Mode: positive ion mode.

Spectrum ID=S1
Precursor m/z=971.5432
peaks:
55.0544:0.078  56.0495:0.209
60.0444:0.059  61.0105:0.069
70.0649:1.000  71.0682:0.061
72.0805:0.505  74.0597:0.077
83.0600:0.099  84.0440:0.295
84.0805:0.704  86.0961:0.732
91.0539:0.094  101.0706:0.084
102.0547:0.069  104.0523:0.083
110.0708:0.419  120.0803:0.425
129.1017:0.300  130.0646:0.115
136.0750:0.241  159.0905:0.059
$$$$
Small ions: 159.0905 C10H11N2+, 130.0646 C9H8N+, 120.0803 C8H10N+, 102.0547 C4H8NO2+, 101.0706 C4H9N2O+, 91.0539 C7H7+, 86.0961 C5H12N+, 84.0805 C5H10N+, 84.0440 C4H6NO+, 83.0600 C4H7N2+, 74.0597 C3H8NO+, 72.0805 C4H10N+, 70.0649 C4H8N+, 60.0444 C2H6NO+, 56.0495 C3H6N+, 55.0544 C4H7+. RT 5.2 min.

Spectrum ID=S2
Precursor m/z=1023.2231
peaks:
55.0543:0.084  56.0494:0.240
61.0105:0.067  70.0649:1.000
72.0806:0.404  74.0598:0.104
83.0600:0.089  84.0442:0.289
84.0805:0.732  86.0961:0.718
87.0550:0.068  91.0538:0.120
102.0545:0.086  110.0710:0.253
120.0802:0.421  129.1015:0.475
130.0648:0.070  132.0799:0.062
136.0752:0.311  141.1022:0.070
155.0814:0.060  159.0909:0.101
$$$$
Small ions: 159.0909 C10H11N2+, 141.1022 C7H13N2O+, 132.0799 C9H10N+, 130.0648 C9H8N+, 120.0802 C8H10N+, 102.0545 C4H8NO2+, 91.0538 C7H7+, 87.0550 C3H7N2O+, 86.0961 C5H12N+, 84.0805 C5H10N+, 84.0442 C4H6NO+, 83.0600 C4H7N2+, 74.0598 C3H8NO+, 72.0806 C4H10N+, 70.0649 C4H8N+, 56.0494 C3H6N+, 55.0543 C4H7+. RT 5.2 min.

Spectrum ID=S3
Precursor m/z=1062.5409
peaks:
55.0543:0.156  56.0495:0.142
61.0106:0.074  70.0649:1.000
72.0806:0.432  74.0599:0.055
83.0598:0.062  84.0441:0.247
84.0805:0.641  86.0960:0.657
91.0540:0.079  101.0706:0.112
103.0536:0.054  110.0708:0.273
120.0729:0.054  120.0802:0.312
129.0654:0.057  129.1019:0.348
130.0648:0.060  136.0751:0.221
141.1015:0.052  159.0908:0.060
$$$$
Small ions: 159.0908 C10H11N2+, 130.0648 C9H8N+, 129.0654 C5H9N2O2+, 120.0802 C8H10N+, 103.0536 C8H7+, 101.0706 C4H9N2O+, 91.0540 C7H7+, 86.0960 C5H12N+, 84.0805 C5H10N+, 84.0441 C4H6NO+, 83.0598 C4H7N2+, 74.0599 C3H8NO+, 72.0806 C4H10N+, 70.0649 C4H8N+, 56.0495 C3H6N+, 55.0543 C4H7+. RT 5.2 min.

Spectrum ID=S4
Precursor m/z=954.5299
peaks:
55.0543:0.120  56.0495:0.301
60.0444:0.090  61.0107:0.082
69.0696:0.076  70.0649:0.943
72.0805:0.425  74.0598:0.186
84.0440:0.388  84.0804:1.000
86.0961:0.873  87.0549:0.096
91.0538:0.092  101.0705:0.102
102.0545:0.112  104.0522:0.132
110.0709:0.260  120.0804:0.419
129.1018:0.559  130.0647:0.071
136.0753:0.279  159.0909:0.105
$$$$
Small ions: 159.0909 C10H11N2+, 130.0647 C9H8N+, 120.0804 C8H10N+, 102.0545 C4H8NO2+, 101.0705 C4H9N2O+, 91.0538 C7H7+, 87.0549 C3H7N2O+, 86.0961 C5H12N+, 84.0804 C5H10N+, 84.0440 C4H6NO+, 74.0598 C3H8NO+, 72.0805 C4H10N+, 70.0649 C4H8N+, 69.0696 C5H9+, 60.0444 C2H6NO+, 56.0495 C3H6N+, 55.0543 C4H7+. RT 5.1 min.

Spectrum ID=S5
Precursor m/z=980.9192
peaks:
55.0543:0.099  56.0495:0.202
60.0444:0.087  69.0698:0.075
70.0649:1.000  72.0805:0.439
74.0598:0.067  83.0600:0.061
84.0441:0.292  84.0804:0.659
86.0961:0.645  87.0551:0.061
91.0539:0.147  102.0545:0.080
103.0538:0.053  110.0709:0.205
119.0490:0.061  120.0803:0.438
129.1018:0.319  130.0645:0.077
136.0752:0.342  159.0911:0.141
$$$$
Small ions: 159.0911 C10H11N2+, 130.0645 C9H8N+, 120.0803 C8H10N+, 103.0538 C8H7+, 102.0545 C4H8NO2+, 91.0539 C7H7+, 87.0551 C3H7N2O+, 86.0961 C5H12N+, 84.0804 C5H10N+, 84.0441 C4H6NO+, 83.0600 C4H7N2+, 74.0598 C3H8NO+, 72.0805 C4H10N+, 70.0649 C4H8N+, 69.0698 C5H9+, 60.0444 C2H6NO+, 56.0495 C3H6N+, 55.0543 C4H7+. RT 5.1 min.

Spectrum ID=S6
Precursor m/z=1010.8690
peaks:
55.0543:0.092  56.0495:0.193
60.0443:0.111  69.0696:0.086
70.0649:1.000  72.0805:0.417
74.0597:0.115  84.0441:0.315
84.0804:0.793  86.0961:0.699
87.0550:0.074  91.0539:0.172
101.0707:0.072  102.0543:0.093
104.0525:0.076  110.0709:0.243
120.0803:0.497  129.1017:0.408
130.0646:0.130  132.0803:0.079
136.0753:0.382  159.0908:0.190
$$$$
Small ions: 159.0908 C10H11N2+, 132.0803 C9H10N+, 130.0646 C9H8N+, 120.0803 C8H10N+, 102.0543 C4H8NO2+, 101.0707 C4H9N2O+, 91.0539 C7H7+, 87.0550 C3H7N2O+, 86.0961 C5H12N+, 84.0804 C5H10N+, 84.0441 C4H6NO+, 74.0597 C3H8NO+, 72.0805 C4H10N+, 70.0649 C4H8N+, 69.0696 C5H9+, 60.0443 C2H6NO+, 56.0495 C3H6N+, 55.0543 C4H7+. RT 5.2 min.

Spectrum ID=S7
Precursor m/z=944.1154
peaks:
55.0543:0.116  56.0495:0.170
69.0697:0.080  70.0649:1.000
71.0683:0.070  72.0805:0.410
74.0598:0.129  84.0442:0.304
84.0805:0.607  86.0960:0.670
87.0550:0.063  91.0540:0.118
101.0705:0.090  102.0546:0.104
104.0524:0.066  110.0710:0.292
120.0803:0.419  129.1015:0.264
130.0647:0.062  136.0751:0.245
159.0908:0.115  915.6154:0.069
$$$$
Small ions: 159.0908 C10H11N2+, 130.0647 C9H8N+, 120.0803 C8H10N+, 102.0546 C4H8NO2+, 101.0705 C4H9N2O+, 91.0540 C7H7+, 87.0550 C3H7N2O+, 86.0960 C5H12N+, 84.0805 C5H10N+, 84.0442 C4H6NO+, 74.0598 C3H8NO+, 72.0805 C4H10N+, 70.0649 C4H8N+, 69.0697 C5H9+, 56.0495 C3H6N+, 55.0543 C4H7+. RT 5.1 min.

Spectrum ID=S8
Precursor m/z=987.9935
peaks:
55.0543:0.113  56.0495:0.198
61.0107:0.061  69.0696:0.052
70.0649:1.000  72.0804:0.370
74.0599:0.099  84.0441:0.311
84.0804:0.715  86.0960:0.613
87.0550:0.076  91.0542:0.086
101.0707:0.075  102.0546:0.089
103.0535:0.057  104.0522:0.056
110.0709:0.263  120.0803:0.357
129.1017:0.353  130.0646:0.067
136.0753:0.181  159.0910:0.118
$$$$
Small ions: 159.0910 C10H11N2+, 130.0646 C9H8N+, 120.0803 C8H10N+, 103.0535 C8H7+, 102.0546 C4H8NO2+, 101.0707 C4H9N2O+, 91.0542 C7H7+, 87.0550 C3H7N2O+, 86.0960 C5H12N+, 84.0804 C5H10N+, 84.0441 C4H6NO+, 74.0599 C3H8NO+, 72.0804 C4H10N+, 70.0649 C4H8N+, 69.0696 C5H9+, 56.0495 C3H6N+, 55.0543 C4H7+. RT 5.2 min.

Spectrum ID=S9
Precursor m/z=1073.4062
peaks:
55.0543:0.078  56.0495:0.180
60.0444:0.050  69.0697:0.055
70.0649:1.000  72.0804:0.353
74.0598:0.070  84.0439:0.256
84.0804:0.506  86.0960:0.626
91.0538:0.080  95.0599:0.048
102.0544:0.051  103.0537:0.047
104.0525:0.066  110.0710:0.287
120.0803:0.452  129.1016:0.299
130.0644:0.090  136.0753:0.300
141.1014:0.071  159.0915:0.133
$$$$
Small ions: 130.0644 C9H8N+, 120.0803 C8H10N+, 102.0544 C4H8NO2+, 91.0538 C7H7+, 86.0960 C5H12N+, 84.0804 C5H10N+, 84.0439 C4H6NO+, 74.0598 C3H8NO+, 72.0804 C4H10N+, 70.0649 C4H8N+, 69.0697 C5H9+, 60.0444 C2H6NO+, 56.0495 C3H6N+, 55.0543 C4H7+. RT 5.1 min.

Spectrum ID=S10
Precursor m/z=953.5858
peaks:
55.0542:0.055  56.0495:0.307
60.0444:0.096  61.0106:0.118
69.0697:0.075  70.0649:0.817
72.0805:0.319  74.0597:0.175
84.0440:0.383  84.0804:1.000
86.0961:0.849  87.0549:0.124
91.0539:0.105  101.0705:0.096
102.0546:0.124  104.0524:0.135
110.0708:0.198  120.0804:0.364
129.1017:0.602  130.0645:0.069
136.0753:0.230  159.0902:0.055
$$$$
Small ions: 130.0645 C9H8N+, 120.0804 C8H10N+, 102.0546 C4H8NO2+, 101.0705 C4H9N2O+, 91.0539 C7H7+, 87.0549 C3H7N2O+, 86.0961 C5H12N+, 84.0804 C5H10N+, 84.0440 C4H6NO+, 74.0597 C3H8NO+, 72.0805 C4H10N+, 70.0649 C4H8N+, 69.0697 C5H9+, 60.0444 C2H6NO+, 56.0495 C3H6N+, 55.0542 C4H7+. RT 5.1 min.

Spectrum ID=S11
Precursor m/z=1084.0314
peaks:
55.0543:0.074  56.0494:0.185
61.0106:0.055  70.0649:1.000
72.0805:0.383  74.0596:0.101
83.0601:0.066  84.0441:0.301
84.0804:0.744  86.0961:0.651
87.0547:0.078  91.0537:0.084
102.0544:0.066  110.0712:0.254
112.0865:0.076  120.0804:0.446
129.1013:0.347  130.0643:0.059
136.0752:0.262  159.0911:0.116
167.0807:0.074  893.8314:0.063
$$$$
Small ions: 159.0911 C10H11N2+, 130.0643 C9H8N+, 120.0804 C8H10N+, 102.0544 C4H8NO2+, 91.0537 C7H7+, 87.0547 C3H7N2O+, 86.0961 C5H12N+, 84.0804 C5H10N+, 84.0441 C4H6NO+, 83.0601 C4H7N2+, 74.0596 C3H8NO+, 72.0805 C4H10N+, 70.0649 C4H8N+, 56.0494 C3H6N+, 55.0543 C4H7+. RT 5.1 min.

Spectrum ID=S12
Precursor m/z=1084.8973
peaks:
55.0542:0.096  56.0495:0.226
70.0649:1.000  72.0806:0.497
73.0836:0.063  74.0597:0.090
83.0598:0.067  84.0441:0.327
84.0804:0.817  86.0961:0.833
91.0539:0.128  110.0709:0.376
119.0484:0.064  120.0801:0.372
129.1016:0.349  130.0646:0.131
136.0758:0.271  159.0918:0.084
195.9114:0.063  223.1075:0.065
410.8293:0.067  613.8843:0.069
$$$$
Small ions: 136.0758 C8H10NO+, 130.0646 C9H8N+, 120.0801 C8H10N+, 91.0539 C7H7+, 86.0961 C5H12N+, 84.0804 C5H10N+, 84.0441 C4H6NO+, 83.0598 C4H7N2+, 74.0597 C3H8NO+, 72.0806 C4H10N+, 70.0649 C4H8N+, 56.0495 C3H6N+, 55.0542 C4H7+. RT 5.2 min.

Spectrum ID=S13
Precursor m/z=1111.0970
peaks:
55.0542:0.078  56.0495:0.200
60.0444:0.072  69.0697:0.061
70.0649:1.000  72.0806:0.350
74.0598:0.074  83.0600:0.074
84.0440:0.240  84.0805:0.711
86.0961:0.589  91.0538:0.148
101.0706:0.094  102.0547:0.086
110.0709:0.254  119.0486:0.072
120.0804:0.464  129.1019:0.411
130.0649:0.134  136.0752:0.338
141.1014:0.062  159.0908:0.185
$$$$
Small ions: 159.0908 C10H11N2+, 130.0649 C9H8N+, 120.0804 C8H10N+, 102.0547 C4H8NO2+, 101.0706 C4H9N2O+, 91.0538 C7H7+, 86.0961 C5H12N+, 84.0805 C5H10N+, 84.0440 C4H6NO+, 83.0600 C4H7N2+, 74.0598 C3H8NO+, 72.0806 C4H10N+, 70.0649 C4H8N+, 69.0697 C5H9+, 60.0444 C2H6NO+, 56.0495 C3H6N+, 55.0542 C4H7+. RT 5.1 min.

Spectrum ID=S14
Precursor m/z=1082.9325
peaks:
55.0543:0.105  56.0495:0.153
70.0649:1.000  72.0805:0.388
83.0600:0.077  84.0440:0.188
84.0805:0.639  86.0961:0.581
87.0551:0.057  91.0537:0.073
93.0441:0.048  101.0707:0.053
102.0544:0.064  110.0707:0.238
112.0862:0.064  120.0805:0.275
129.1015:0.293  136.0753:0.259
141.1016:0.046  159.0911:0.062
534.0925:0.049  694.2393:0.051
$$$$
Small ions: 159.0911 C10H11N2+, 120.0805 C8H10N+, 112.0862 C5H10N3+, 102.0544 C4H8NO2+, 101.0707 C4H9N2O+, 91.0537 C7H7+, 87.0551 C3H7N2O+, 86.0961 C5H12N+, 84.0805 C5H10N+, 84.0440 C4H6NO+, 83.0600 C4H7N2+, 72.0805 C4H10N+, 70.0649 C4H8N+, 56.0495 C3H6N+, 55.0543 C4H7+. RT 5.2 min.

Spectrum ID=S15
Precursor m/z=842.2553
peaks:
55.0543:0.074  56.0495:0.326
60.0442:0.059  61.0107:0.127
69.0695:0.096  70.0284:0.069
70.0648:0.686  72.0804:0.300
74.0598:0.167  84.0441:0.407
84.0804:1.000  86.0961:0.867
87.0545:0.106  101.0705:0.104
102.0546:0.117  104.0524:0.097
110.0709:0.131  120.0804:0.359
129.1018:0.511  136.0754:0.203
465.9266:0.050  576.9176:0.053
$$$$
Small ions: 120.0804 C8H10N+, 102.0546 C4H8NO2+, 101.0705 C4H9N2O+, 87.0545 C3H7N2O+, 86.0961 C5H12N+, 84.0804 C5H10N+, 84.0441 C4H6NO+, 74.0598 C3H8NO+, 72.0804 C4H10N+, 70.0648 C4H8N+, 70.0284 C3H4NO+, 69.0695 C5H9+, 60.0442 C2H6NO+, 56.0495 C3H6N+, 55.0543 C4H7+. RT 5.1 min.

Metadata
Species: Mus musculus
Instrument: Q Exactive
Sample: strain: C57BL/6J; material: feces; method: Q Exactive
Dataset: Hyperglycemic Gut Antibiotic Resilience
Keywords: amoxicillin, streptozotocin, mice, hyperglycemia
